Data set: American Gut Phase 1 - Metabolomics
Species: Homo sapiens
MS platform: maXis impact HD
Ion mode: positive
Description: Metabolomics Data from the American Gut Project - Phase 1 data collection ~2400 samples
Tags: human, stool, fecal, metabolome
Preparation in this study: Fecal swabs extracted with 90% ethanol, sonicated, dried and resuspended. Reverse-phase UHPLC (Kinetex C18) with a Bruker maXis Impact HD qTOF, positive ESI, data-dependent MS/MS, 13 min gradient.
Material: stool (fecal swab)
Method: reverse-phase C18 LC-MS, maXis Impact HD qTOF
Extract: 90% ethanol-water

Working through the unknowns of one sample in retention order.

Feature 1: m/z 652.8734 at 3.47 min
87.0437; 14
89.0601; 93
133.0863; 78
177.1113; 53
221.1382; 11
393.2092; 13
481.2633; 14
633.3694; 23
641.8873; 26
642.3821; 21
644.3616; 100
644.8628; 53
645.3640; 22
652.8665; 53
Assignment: Small ions: 133.0863 C6H13O3+, 89.0601 C4H9O2+, 87.0437 C4H7O2+.

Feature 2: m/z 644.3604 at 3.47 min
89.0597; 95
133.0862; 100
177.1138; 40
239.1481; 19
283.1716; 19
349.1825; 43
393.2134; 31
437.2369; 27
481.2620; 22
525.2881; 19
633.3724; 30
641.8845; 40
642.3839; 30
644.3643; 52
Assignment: Small ions: 133.0862 C6H13O3+, 89.0597 C4H9O2+.

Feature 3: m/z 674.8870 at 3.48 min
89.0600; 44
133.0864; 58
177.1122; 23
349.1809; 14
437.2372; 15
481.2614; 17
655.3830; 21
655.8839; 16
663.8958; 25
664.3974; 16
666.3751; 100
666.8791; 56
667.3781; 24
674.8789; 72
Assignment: Small ions: 133.0864 C6H13O3+, 89.0600 C4H9O2+.

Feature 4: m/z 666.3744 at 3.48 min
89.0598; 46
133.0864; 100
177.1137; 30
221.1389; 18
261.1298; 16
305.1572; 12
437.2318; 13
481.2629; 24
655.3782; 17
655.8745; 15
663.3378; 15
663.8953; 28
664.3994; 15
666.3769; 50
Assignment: Small ions: 133.0864 C6H13O3+, 89.0598 C4H9O2+.

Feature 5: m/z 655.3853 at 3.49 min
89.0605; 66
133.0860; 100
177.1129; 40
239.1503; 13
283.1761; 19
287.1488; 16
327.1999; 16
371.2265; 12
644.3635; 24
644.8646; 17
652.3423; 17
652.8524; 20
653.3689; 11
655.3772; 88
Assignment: Small ions: 133.0860 C6H13O3+, 89.0605 C4H9O2+.

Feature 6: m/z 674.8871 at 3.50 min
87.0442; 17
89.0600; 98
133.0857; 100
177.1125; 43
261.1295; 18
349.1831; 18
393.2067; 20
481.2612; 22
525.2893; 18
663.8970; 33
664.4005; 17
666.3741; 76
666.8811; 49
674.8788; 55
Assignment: Small ions: 89.0600 C4H9O2+, 87.0442 C4H7O2+.

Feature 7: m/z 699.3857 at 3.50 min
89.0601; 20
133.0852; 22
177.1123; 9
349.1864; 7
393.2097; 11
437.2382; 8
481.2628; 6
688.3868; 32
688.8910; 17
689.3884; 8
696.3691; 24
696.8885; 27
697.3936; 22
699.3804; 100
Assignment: Small ions: 89.0601 C4H9O2+.

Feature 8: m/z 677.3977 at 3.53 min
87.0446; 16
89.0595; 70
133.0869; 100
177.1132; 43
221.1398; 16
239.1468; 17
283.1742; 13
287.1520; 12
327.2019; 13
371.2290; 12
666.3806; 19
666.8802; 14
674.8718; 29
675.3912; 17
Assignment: Small ions: 89.0595 C4H9O2+, 87.0446 C4H7O2+.

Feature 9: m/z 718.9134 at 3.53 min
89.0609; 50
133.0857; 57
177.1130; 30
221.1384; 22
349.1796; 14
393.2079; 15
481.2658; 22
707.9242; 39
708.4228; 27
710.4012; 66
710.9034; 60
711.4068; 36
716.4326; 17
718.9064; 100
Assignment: Unknown.

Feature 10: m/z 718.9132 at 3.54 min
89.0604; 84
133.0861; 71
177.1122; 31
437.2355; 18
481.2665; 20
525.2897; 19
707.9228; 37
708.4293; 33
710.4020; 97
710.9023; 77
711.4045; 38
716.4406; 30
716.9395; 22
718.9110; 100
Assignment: Small ions: 133.0861 C6H13O3+, 89.0604 C4H9O2+.

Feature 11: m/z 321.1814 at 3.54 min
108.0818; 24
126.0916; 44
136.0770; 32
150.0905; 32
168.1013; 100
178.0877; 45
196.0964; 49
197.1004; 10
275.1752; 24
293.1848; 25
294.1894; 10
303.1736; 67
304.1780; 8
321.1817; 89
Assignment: C17H25N2O4+; most likely C17H24N2O4 as [M+H]+. No structure assigned.
Annotated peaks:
m/z 126.0916 C7H12NO+
m/z 150.0905 C9H12NO+
m/z 168.1013 C9H14NO2+
m/z 196.0964 C10H14NO3+
m/z 275.1752 C16H23N2O2+ loss of CH2O2
m/z 293.1848 C16H25N2O3+ loss of CO
m/z 321.1817 C17H25N2O4+ (precursor)

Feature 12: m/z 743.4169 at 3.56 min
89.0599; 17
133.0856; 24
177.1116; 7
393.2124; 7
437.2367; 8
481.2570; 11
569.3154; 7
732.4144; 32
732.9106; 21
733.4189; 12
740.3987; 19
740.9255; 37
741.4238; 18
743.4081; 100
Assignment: Small ions: 89.0599 C4H9O2+.

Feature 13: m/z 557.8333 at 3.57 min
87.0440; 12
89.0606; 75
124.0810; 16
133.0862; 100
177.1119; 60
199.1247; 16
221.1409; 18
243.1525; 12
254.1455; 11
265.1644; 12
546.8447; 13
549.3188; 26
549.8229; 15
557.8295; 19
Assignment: Small ions: 133.0862 C6H13O3+, 87.0440 C4H7O2+.

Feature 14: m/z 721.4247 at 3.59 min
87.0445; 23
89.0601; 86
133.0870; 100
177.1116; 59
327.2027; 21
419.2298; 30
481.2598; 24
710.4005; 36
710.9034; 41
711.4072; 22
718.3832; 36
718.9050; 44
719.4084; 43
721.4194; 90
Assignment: Small ions: 89.0601 C4H9O2+, 87.0445 C4H7O2+.

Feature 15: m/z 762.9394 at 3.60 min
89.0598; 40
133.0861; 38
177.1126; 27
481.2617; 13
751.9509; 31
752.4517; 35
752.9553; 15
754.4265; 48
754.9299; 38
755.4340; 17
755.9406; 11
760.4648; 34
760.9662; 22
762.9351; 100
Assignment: Small ions: 133.0861 C6H13O3+, 89.0598 C4H9O2+.
